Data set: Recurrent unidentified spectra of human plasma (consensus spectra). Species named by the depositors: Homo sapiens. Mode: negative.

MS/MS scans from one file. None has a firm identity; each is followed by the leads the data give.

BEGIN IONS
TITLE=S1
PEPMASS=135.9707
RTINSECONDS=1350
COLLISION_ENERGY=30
79.9572 76
80.9650 260 HO3S- (C2HNO lost)
89.0241 40
90.9038 21
91.9118 45
92.0252 48
92.0500 8
92.9197 30
92.9932 19
93.0344 180
95.9519 29
99.9254 32
105.9601 121 CNO3S- (CH2O lost)
107.0494 9
115.0205 41
119.9802 17
120.0577 18
135.9706 999 C2H2NO4S- (precursor)
END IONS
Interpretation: Ion formula probably C2H2NO4S-. The call may need more than this one scan. Estimated probability 0.56.

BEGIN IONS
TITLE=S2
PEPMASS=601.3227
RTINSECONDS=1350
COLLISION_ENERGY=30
125.0977 226 C8H13O-
152.9963 162
187.0980 982 C9H15O4-
188.1013 63
241.0121 126
243.1243 100 C12H19O5-
261.1347 299 C12H21O6-
283.2645 93 C18H35O2-
284.2677 133
315.0490 65
431.2283 999 C21H35O9-
432.2315 135
601.3221 262 C30H49O12- (precursor)
END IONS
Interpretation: Ion formula probably C30H49O12-.

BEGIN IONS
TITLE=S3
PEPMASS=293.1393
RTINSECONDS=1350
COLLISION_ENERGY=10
163.0036 47
249.1497 29 C15H21O3- (CO2 lost)
293.1394 999 C16H21O5- (precursor)
END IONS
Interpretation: Ion C16H21O5-, likely [M-H]- of C16H22O5; structure open. Estimated probability 0.89.

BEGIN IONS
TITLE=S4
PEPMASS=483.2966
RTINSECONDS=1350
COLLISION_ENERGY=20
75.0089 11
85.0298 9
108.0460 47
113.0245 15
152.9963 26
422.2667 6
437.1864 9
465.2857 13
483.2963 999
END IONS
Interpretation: Ion formula probably C26H43O8-. A better scan would help confirm this.

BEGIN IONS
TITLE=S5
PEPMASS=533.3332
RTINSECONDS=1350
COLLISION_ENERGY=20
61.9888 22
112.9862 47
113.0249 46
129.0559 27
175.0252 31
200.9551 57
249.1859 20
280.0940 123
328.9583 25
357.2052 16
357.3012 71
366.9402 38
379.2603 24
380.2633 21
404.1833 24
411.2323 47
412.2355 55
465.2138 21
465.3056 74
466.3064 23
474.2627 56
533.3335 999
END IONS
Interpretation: Mass differences fit C6H8O6 to 357.3012. Small ions: 129.0559 C6H9O3-. No formula scored well. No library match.

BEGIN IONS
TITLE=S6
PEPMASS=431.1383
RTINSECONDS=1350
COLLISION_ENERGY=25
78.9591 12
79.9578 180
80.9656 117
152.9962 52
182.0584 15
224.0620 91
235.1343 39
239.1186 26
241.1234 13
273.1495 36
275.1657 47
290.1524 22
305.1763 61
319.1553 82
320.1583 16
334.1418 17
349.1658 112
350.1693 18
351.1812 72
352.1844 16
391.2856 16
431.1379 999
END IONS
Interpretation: Mass differences fit SO3 to 351.1812. Candidate ion formulas, none certain: C19H27O9S- 0.27. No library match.

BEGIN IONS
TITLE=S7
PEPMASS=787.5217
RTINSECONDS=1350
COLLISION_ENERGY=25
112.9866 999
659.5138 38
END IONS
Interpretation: Ion formula probably C39H77N2NaO10P-. This ion alone may not settle the call.

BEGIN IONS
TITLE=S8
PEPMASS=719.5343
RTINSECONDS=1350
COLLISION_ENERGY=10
359.2221 102 C22H31O4-
659.5123 627 C36H72N2O6P- (C2H4O2 lost)
660.5155 128
719.5331 999 C38H76N2O8P- (precursor)
END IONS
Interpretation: Likely the lipid SM 32:1;O2 (C37H75N2O6P, [M+HCOO]-). Estimated probability 0.89.

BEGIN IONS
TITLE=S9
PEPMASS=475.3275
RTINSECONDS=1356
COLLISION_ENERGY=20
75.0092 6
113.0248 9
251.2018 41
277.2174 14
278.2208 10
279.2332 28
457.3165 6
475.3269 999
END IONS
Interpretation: Mass differences fit H2O to 457.3165. Small ions: 113.0248 C5H5O3-, 75.0092 C2H3O3-. Commonly read as 113.0248 (hexuronic acid or hexose fragment), though other structures fit. Candidate ion formulas, none certain: C26H43N4O4- 0.19. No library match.

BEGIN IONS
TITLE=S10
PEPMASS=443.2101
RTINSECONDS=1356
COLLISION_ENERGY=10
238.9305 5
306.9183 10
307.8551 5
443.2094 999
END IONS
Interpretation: Ion formula probably C20H36NaO7S-. This ion alone may not settle the call.

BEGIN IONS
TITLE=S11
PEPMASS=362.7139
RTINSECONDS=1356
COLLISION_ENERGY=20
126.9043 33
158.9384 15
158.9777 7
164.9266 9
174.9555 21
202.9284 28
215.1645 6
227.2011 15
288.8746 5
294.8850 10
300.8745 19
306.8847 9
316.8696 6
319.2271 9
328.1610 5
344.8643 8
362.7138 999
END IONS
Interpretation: Likely inorganic or metal-containing ion. Estimated probability 0.80.

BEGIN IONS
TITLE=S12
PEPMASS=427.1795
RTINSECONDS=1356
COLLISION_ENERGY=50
96.9604 999 HO4S-
365.1791 31
427.1795 33 C21H31O7S- (precursor)
END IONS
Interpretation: Ion formula probably C21H31O7S-. Estimated probability 0.66.

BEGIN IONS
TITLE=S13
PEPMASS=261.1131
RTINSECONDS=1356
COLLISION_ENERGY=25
79.9569 37
102.9332 49
111.0812 105 C7H11O-
121.0292 959 C7H5O2-
122.0325 68
134.0369 219 C8H6O2-•
135.0447 55 C8H7O2-
147.0084 75
179.0710 999 C10H11O3- (C5H6O lost)
180.0743 691
181.0761 171
217.1233 32
217.1596 90
261.1135 57 C15H17O4- (precursor)
END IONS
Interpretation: Ion C15H17O4-, likely [M-H]- of C15H18O4; structure open. Estimated probability 0.78.

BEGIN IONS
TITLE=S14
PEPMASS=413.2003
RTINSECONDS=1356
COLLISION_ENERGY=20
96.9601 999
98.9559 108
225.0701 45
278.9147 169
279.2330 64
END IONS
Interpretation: Candidate ion formulas, none certain: C21H33O6S- 0.27. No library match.

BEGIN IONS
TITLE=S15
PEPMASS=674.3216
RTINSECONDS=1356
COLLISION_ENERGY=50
78.9596 72
96.9606 76 HO4S-
498.2893 999 C26H44NO6S-
499.2925 172
END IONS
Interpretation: Ion C32H52NO12S-, likely [M-H]- of C32H53NO12S; structure open. Estimated probability 0.75.
Chance of each structure for C32H53NO12S [M-H]-: CC(CCC(=O)NCCS(=O)(=O)O)C1CCC2C3CCC4CC(OC5OC(C(=O)O)C(O)C(O)C5O)CCC4(C)C3CC(O)C12C 7%; CC(CCC(=O)NCCS(=O)(=O)O)C1CCC2C3C(O)CC4CC(OC5OC(C(=O)O)C(O)C(O)C5O)CCC4(C)C3CCC12C (in silico) 4%; CC(CCC(=O)NCCS(=O)(=O)O)C1CCC2C3CC(O)C4CC(OC5OC(C(=O)O)C(O)C(O)C5O)CCC4(C)C3CCC12C 4%; none of these 85%

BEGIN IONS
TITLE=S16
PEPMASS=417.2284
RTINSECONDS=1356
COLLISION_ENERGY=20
373.2384 69 C23H33O4- (CO2 lost)
374.2422 15
417.2280 999 C24H33O6- (precursor)
END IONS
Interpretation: Ion formula probably C24H33O6-. A better scan would help confirm this. Estimated probability 0.81.

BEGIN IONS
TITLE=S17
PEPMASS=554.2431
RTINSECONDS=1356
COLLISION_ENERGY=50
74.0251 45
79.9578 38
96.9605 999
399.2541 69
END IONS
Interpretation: Candidate ion formulas, none certain: C27H40NO9S- 0.27. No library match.

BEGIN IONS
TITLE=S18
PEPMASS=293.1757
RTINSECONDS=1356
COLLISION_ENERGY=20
57.9757 23
78.9591 49
96.9696 19
116.9284 22
157.0116 18
192.1155 26
193.1596 553 C13H21O-
194.1630 49
231.1751 29 C16H23O- (CH2O3 lost)
249.1131 97 C14H17O4- (C3H8 lost)
249.1857 542 C16H25O2- (CO2 lost)
250.0843 42
250.1892 60
275.1650 23 C17H23O3- (H2O lost)
293.1754 999 C17H25O4- (precursor)
END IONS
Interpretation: Ion C17H25O4-, likely [M-H]- of C17H26O4; structure open. Estimated probability 0.79.

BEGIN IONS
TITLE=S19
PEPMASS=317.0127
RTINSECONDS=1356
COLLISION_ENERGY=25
237.0557 999 C15H9O3- (SO3 lost)
238.0592 127
317.0127 49 C15H9O6S- (precursor)
END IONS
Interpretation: Ion C15H9O6S-, likely [M-H]- of C15H10O6S; structure open. Estimated probability 0.81.
Chance of each structure for C15H10O6S [M-H]-: (2-oxo-3-phenylchromen-7-yl) hydrogen sulfate, O=c1oc2cc(OS(=O)(=O)O)ccc2cc1-c1ccccc1 14%; (4-oxo-2-phenylchromen-7-yl) hydrogen sulfate, O=c1cc(-c2ccccc2)oc2cc(OS(=O)(=O)O)ccc12 10%; none of these 76%

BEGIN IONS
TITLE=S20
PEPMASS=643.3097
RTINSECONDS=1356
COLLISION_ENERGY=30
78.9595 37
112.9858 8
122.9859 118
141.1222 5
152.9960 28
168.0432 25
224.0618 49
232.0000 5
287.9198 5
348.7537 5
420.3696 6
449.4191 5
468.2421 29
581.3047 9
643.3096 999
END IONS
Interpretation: Ion formula probably C33H48NaO11-. This ion alone may not settle the call.

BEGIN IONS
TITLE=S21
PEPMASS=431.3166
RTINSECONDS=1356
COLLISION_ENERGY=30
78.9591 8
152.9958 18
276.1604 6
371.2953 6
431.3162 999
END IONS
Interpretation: Ion formula probably C27H43O4-.

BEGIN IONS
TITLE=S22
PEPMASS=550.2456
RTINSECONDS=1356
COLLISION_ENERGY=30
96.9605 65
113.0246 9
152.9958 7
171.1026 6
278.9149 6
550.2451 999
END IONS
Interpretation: Small ions: 171.1026 C9H15O3-, 113.0246 C5H5O3-. No formula scored well. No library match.
